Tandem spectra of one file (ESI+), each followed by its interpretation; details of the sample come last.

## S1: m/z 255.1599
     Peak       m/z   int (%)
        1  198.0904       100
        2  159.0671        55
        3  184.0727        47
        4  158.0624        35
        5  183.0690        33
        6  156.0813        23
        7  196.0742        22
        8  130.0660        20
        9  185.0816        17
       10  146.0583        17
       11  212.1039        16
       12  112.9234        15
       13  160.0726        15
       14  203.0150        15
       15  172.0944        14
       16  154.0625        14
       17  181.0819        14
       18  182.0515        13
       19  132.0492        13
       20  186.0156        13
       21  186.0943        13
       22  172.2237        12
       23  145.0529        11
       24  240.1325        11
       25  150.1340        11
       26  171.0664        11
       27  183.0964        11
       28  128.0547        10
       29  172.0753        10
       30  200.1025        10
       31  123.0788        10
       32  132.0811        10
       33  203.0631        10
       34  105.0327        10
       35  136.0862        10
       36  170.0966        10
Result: Candidate ion formulas, none certain: C15H19N4+ (57% of fragment height). The first would be C15H18N4 as [M+H]+. Under C15H19N4+: assigned ions: 185.0816 C10H9N4+, 171.0664 C9H7N4+, 170.0966 C12H12N+, 159.0671 C8H7N4+, 156.0813 C11H10N+, 136.0862 C7H10N3+, 132.0811 C9H10N+, 130.0660 C9H8N+. tR 319 s.

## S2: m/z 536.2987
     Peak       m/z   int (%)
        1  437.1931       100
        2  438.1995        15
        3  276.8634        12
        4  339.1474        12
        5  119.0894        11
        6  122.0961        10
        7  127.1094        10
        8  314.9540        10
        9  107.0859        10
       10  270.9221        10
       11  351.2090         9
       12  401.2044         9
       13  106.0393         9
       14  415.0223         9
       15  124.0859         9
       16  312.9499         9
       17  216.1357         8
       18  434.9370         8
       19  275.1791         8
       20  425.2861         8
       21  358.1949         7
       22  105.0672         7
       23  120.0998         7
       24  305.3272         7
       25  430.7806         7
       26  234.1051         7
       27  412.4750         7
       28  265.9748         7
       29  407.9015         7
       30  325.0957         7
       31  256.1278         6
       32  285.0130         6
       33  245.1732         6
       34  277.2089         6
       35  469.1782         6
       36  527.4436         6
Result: By mass alone: 122.0961 C8H12N+, 107.0859 C8H11+. tR 372 s.

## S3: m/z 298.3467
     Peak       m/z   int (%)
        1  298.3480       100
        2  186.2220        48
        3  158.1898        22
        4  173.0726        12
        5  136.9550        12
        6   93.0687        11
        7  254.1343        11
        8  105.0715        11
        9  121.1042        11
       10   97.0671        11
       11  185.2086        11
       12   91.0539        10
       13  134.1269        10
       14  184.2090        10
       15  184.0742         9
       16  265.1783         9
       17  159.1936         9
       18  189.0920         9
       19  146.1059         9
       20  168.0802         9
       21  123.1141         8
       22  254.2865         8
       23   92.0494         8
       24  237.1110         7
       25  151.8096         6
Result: Tentative composition C20H44N+. tR 430 s.

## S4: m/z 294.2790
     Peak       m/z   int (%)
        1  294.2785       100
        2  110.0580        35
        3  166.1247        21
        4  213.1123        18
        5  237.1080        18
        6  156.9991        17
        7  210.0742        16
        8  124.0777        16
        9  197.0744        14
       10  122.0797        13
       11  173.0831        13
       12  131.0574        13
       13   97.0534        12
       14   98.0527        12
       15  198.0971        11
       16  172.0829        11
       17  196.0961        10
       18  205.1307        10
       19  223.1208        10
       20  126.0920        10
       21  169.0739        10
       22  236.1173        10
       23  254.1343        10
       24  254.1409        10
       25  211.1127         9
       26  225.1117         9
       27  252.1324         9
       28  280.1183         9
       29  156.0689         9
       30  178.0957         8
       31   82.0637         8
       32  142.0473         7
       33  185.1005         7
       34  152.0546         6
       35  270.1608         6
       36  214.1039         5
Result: By mass alone: 126.0920 C7H12NO+. tR 610 s.

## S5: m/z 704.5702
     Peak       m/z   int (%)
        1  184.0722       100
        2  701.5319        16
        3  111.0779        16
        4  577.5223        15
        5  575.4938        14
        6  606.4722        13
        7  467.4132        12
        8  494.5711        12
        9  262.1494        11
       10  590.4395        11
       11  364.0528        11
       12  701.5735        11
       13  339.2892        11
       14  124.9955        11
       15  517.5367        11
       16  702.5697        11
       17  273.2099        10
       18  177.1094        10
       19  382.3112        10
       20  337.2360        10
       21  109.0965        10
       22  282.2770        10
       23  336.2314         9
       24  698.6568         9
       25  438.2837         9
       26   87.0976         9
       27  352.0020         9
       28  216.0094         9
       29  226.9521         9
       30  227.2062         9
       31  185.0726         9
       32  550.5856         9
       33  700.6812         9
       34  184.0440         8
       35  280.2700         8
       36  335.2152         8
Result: Tentatively the lipid SM 33:2;O2 (C38H75N2O6P, [M+NH4]+). Confidence 0.57. tR 717 s.
Peaks: m/z 606.4722 C35H65N3O3P+ (C3H14O3 lost) | m/z 550.5856 C37H76NO+ (CH3N2O5P lost) | m/z 517.5367 C36H69O+ (C2H10N3O5P lost) | m/z 382.3112 C26H40NO+ | m/z 282.2770 C18H36NO+

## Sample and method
Study organism: Homo sapiens
Acquired on: maXis
Preparation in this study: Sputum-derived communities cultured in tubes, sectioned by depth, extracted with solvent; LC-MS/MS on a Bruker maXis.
Material: sputum culture section
Treatment: untreated
Study: 3D WinCF Tubes
